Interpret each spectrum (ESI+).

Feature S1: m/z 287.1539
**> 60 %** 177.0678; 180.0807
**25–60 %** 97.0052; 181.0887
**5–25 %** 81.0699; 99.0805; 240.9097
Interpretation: Low-mass fragments fit 99.0805 C6H11O+, 81.0699 C6H9+. No confident formula. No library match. The spectrum may be mixed. Elutes at 250 s. CE 50.

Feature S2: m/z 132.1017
**> 60 %** 86.0963 [C5H12N+ loss of CH2O2]
**5–25 %** 44.0495 [C2H6N+ loss of C4H8O2]; 61.9211; 69.0699 [C5H9+ loss of CH5NO2]; 74.9820; 91.8620; 92.0584; 132.1023 [C6H14NO2+ precursor]
Interpretation: [M+H]+ of C6H13NO2; probably Leucine, CC(C)CC(N)C(=O)O or a near isomer. Likely class: Carboxylic acids and derivatives. Confidence 0.80. Elutes at 249 s. CE 50.
Candidates for C6H13NO2 [M+H]+, with the chance of each: 80% Leucine, CC(C)CC(N)C(=O)O; 20% something else

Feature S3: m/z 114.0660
**> 60 %** 44.0494 [C2H6N+ loss of C2H2N2O]; 114.0659 [C4H8N3O+ precursor]
**5–25 %** 68.0494; 86.0710 [C3H8N3+ loss of CO]
Interpretation: [M+H]+ of C4H7N3O, probably Creatinine, CN1CC(=O)NC1=N. Likely class: Carboxylic acids and derivatives. Confidence 0.84. Elutes at 252 s. CE 50.
Candidates for C4H7N3O [M+H]+, with the chance of each: 84% Creatinine, CN1CC(=O)NC1=N; 16% something else

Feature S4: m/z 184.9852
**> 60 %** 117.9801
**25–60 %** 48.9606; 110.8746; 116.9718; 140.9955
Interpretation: Reads as inorganic or metal-containing ion. Confidence 0.65. Elutes at 251 s. CE 50.

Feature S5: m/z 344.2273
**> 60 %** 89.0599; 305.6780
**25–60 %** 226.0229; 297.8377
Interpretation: [M+NH4]+ of C14H30O8; best candidate, uncertain: heptaethylene glycol, OCCOCCOCCOCCOCCOCCOCCO. Much of the strong signal is not assigned to this ion. Elutes at 248 s. CE 50.

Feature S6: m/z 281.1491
**> 60 %** 107.9173; 130.0656 [C9H8N+]; 132.0447 [C8H6NO+]; 158.0601
Interpretation: Tentative composition C14H21N2O4+. Confidence 0.51. Elutes at 248 s. CE 50.

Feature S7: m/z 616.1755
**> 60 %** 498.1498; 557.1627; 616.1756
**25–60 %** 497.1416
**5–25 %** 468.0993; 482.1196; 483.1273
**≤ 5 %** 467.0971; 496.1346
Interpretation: Ranked ion formulas (unconfirmed): C28H30N3O13+ 0.11. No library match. Elutes at 251 s. CE 50.

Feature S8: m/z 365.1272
**> 60 %** 67.0417; 125.0170 [C5H5N2S+]; 262.0648 [C12H12N3O2S+]
**25–60 %** 230.7596; 305.7358; 310.3203
Interpretation: Likely formula C16H20N4O4S ([M+H]+, ion C16H21N4O4S+). This scan alone may not settle the call. Confidence 0.82. Elutes at 249 s. CE 50.
Candidates for C16H20N4O4S [M+H]+, with the chance of each: 22% Hydroxytorasemide, CC(C)NC(=O)NS(=O)(=O)c1cnccc1Nc1cccc(CO)c1; 15% 4'-hydroxy torasemide, Cc1cc(Nc2ccncc2S(=O)(=O)NC(=O)NC(C)C)ccc1O; 63% something else

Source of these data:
Organism: Homo sapiens (uninfected)
MS platform: Thermo Orbitrap Exploris 240
Time: 12 h
Treatment: vehicle (DMSO)
Health: uninfected
Material: red blood cells
Sample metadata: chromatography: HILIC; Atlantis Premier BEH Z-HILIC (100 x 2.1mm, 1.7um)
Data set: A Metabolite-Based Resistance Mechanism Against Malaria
